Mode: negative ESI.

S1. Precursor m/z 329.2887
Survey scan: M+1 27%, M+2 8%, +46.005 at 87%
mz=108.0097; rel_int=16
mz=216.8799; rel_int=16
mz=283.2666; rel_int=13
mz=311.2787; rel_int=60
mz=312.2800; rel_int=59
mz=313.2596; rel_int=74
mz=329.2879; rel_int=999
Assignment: Ion formula probably C20H41OS-. A better scan would help confirm this. Observed at 631 s.

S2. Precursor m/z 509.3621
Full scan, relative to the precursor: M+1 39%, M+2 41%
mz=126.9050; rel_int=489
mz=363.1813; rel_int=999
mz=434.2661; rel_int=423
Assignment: Ion formula probably C33H49O4-. A better scan would help confirm this. Much of the strong signal is not assigned to this ion. Observed at 627 s.

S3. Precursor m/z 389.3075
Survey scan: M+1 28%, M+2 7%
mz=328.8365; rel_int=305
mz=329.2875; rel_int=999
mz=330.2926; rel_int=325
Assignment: The ion is C25H41O3-. A better scan would help confirm this. Observed at 618 s.

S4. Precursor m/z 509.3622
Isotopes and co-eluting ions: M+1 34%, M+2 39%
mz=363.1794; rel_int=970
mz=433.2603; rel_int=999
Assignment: Ion formula probably C27H54ClO6-. This ion alone may not settle the call. Much of the strong signal is not assigned to this ion. Observed at 621 s.

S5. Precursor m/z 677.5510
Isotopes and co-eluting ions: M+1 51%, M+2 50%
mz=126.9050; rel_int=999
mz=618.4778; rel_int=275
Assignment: Reads as inorganic or metal-containing ion. A better scan would help confirm this. Observed at 635 s.

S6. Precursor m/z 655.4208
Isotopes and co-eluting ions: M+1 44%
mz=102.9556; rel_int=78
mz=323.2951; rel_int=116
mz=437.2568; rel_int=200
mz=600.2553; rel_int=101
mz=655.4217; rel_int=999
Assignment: Ion formula probably C39H59O8-. A better scan would help confirm this. Observed at 621 s.

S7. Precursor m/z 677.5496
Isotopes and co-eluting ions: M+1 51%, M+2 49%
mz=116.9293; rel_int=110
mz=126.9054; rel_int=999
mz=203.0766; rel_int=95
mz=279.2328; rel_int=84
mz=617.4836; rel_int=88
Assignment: Reads as inorganic or metal-containing ion. Observed at 633 s.

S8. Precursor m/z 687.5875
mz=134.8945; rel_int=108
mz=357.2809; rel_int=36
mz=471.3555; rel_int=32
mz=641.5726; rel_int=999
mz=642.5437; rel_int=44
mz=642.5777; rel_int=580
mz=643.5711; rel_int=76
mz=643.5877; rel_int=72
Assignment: Reads as inorganic or metal-containing ion. A better scan would help confirm this. Observed at 635 s.

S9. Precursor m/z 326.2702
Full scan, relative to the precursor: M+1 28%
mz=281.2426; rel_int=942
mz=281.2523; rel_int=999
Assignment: The ion is C19H36NO3-. A better scan would help confirm this. Much of the strong signal is not assigned to this ion. Observed at 639 s.

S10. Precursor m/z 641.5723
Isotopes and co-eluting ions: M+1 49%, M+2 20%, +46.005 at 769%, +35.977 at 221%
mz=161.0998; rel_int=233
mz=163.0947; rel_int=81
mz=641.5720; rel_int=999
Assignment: Ion formula probably C39H77O6-. A better scan would help confirm this. Observed at 625 s.

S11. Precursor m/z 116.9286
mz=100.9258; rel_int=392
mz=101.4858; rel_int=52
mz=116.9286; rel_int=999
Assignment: Reads as inorganic or metal-containing ion. A better scan would help confirm this. Observed at 635 s.

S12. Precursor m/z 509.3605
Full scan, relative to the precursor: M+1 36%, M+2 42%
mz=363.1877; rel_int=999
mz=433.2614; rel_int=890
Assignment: Ion formula probably C27H54ClO6-. This ion alone may not settle the call. Much of the strong signal is not assigned to this ion. Observed at 624 s.

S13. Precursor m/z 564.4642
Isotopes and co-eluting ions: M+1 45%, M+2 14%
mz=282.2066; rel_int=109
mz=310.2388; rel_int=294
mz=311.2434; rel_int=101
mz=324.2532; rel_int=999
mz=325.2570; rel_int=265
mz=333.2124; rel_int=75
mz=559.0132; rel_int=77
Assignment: C34H62NO5-; most likely C34H63NO5 as [M-H]-. No structure assigned. Observed at 633 s.

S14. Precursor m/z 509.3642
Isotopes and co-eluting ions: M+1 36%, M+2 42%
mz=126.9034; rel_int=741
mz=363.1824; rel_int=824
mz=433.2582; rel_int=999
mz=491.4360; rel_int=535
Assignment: Ion formula probably C33H49O4-. A better scan would help confirm this. Much of the strong signal is not assigned to this ion. Observed at 641 s.

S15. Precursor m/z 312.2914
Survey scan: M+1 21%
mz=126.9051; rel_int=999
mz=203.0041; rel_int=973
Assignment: The ion is C19H38NO2-. A better scan would help confirm this. Much of the strong signal is not assigned to this ion. Observed at 634 s.

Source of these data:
Sample origin: Asparagopsis taxiformis
Mass spectrometer: Bruker timsTOF
Sampling year: 2021
Material: gametophyte thalli
Extract: crude extract
Time: Winter
Title: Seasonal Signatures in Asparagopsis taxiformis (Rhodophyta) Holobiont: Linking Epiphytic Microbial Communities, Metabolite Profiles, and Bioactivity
